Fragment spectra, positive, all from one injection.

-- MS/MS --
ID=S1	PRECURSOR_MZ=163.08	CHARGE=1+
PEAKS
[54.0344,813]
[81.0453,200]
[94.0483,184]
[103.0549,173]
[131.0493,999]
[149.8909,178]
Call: No annotation. Eluted at 31 s.

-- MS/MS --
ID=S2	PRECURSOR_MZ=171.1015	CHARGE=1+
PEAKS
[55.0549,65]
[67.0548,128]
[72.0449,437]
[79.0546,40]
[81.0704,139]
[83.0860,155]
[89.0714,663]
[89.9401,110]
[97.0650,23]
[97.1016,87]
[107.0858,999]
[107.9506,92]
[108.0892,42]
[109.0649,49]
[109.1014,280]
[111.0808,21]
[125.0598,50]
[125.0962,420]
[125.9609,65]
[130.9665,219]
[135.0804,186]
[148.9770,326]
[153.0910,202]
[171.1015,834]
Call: Fragments with one fitting formula: 109.1014 C8H13+, 107.0858 C8H11+, 97.1016 C7H13+, 83.0860 C6H11+, 81.0704 C6H9+, 67.0548 C5H7+, 55.0549 C4H7+. Eluted at 74 s.

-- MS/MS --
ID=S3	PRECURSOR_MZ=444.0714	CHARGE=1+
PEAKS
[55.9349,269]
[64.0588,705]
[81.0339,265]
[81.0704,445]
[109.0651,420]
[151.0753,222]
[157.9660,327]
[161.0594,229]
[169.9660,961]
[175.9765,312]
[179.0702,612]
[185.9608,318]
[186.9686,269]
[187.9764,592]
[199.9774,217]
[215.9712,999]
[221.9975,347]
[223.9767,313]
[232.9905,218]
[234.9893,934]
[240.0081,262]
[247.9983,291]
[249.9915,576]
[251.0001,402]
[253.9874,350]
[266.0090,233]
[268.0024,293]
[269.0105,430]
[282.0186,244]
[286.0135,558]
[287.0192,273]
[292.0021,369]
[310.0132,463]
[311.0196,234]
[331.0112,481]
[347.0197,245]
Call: Fragments with one fitting formula: 109.0651 C7H9O+, 81.0704 C6H9+, 81.0339 C5H5O+. Eluted at 94 s.

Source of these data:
Sample origin: Euphorbiaceae
Mass spectrometer: Q-Exactive Plus
Preparation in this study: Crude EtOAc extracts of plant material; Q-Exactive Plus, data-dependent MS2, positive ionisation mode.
Setting: New Caledonia
Extract: ethyl acetate
Material: plant crude extract
Method: Q-Exactive Plus, ddMS2, positive mode
Data set: New Caledonian Euphorbiaceae part1
